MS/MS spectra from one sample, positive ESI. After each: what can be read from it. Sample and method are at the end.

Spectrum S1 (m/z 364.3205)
* 81.070 (0.05) C6H9+
* 91.055 (0.23) C7H7+
* 95.086 (0.07) C7H11+
* 99.044 (0.10) C5H7O2+
* 101.060 (0.05) C5H9O2+
* 107.086 (0.04) C8H11+
* 109.102 (0.04) C8H13+
* 117.070 (0.18) C9H9+
* 119.086 (0.17) C9H11+
* 121.103 (0.03)
* 125.096 (0.05) C8H13O+
* 135.080 (0.09) C9H11O+
* 167.070 (0.05)
* 168.076 (0.03)
* 228.232 (0.07) C14H30NO+
* 254.247 (0.03) C16H32NO+
* 272.258 (0.06) C16H34NO2+ (loss of C7H8)
* 364.321 (1.00) C23H42NO2+ (precursor)
What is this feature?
Ion formula probably C23H42NO2+. Confidence 0.77. RT = 3.6 min

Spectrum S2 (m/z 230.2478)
* 83.086 (0.08) C6H11+
* 85.102 (0.01)
* 86.061 (0.08)
* 95.086 (0.01)
* 97.102 (0.08) C7H13+
* 111.117 (0.04) C8H15+
* 148.989 (0.01)
* 161.132 (0.01)
* 177.127 (0.01)
* 179.143 (0.02)
* 195.138 (0.03)
* 212.167 (0.01)
* 212.201 (0.04)
* 212.237 (0.33) C14H30N+ (loss of H2O)
* 213.148 (0.01)
* 213.240 (0.06)
* 215.127 (0.01)
* 230.248 (1.00) C14H32NO+ (precursor)
Annotation?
C14H32NO+; most likely C14H31NO as [M+H]+. No structure assigned. Confidence 0.89. RT = 3.7 min

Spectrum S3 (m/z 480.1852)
* 83.051 (0.07)
* 89.061 (0.11)
* 101.061 (0.14)
* 105.035 (0.43)
* 107.087 (0.04)
* 119.072 (0.04)
* 123.046 (0.08)
* 125.098 (0.07)
* 133.088 (0.06)
* 137.062 (0.15)
* 149.026 (0.18)
* 179.073 (1.00) C13H9N+•
* 180.076 (0.13)
* 267.091 (0.17)
* 327.086 (0.13)
* 328.096 (0.04)
* 445.149 (0.13) C23H25O9+ (loss of H2O + NH3)
* 446.153 (0.05)
What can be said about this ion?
Ion formula probably C23H30NO10+. Confidence 0.50. RT = 3.5 min

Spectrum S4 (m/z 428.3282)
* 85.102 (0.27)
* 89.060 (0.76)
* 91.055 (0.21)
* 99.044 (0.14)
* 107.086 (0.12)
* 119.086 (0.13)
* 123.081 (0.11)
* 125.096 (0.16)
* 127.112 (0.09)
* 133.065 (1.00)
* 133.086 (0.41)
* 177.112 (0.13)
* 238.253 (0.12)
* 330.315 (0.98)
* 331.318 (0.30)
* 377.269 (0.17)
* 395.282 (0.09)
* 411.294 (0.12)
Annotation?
Small ions: 127.112 C8H15O+, 125.096 C8H13O+, 123.081 C8H11O+, 119.086 C9H11+, 107.086 C8H11+, 99.044 C5H7O2+, 91.055 C7H7+, 89.060 C4H9O2+, 85.102 C6H13+. Often a marker: 91.055 (benzyl or tropylium), 89.060 (polyethylene glycol unit); isomers are possible. RT = 4.1 min

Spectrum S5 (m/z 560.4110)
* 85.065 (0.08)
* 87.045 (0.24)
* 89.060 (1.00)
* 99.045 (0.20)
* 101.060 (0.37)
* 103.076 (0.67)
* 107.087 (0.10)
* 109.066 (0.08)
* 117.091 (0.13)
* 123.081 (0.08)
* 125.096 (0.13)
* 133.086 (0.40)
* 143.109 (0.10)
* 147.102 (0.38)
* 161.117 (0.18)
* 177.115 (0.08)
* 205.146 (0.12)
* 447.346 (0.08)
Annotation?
Small ions: 147.102 C7H15O3+, 125.096 C8H13O+, 123.081 C8H11O+, 117.091 C6H13O2+, 103.076 C5H11O2+, 101.060 C5H9O2+, 99.045 C5H7O2+, 89.060 C4H9O2+, 87.045 C4H7O2+, 85.065 C5H9O+. Often a marker: 89.060 (polyethylene glycol unit); isomers are possible. RT = 3.4 min

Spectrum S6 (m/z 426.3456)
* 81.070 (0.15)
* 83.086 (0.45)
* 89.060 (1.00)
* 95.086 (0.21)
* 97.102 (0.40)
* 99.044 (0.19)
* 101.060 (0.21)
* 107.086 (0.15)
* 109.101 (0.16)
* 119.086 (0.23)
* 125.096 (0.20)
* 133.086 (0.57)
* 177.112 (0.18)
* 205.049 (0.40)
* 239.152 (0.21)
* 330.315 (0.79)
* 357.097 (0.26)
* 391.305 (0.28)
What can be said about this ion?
Small ions: 125.096 C8H13O+, 119.086 C9H11+, 109.101 C8H13+, 107.086 C8H11+, 101.060 C5H9O2+, 99.044 C5H7O2+, 97.102 C7H13+, 95.086 C7H11+, 89.060 C4H9O2+, 83.086 C6H11+, 81.070 C6H9+. Often a marker: 89.060 (polyethylene glycol unit); isomers are possible. RT = 4.1 min

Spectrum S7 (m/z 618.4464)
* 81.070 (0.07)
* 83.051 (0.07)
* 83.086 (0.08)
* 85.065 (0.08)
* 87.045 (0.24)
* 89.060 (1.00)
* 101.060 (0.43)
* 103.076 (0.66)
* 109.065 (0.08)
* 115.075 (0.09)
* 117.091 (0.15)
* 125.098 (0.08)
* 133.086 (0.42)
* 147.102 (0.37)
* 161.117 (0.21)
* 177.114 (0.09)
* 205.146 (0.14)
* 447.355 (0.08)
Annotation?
Small ions: 147.102 C7H15O3+, 117.091 C6H13O2+, 115.075 C6H11O2+, 109.065 C7H9O+, 103.076 C5H11O2+, 101.060 C5H9O2+, 89.060 C4H9O2+, 87.045 C4H7O2+, 85.065 C5H9O+, 83.086 C6H11+, 81.070 C6H9+. Often a marker: 89.060 (polyethylene glycol unit); isomers are possible. RT = 3.7 min

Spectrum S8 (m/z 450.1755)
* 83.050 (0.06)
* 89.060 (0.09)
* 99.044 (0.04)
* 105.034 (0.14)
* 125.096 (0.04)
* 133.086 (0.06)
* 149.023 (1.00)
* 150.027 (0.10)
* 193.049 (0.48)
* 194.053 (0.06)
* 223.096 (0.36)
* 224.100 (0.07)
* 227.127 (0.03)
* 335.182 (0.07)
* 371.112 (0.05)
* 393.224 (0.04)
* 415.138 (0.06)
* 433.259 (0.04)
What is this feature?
Small ions: 89.060 C4H9O2+, 83.050 C5H7O+. RT = 3.6 min

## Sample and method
Listed for the study as a whole: Homo sapiens, environmental samples
Instrument: Orbitrap (Q-Exactive)
Study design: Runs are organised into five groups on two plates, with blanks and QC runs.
Preparation in this study: Swab samples analysed by untargeted LC-MS/MS on a Q-Exactive Orbitrap.
Material: swab
Accession: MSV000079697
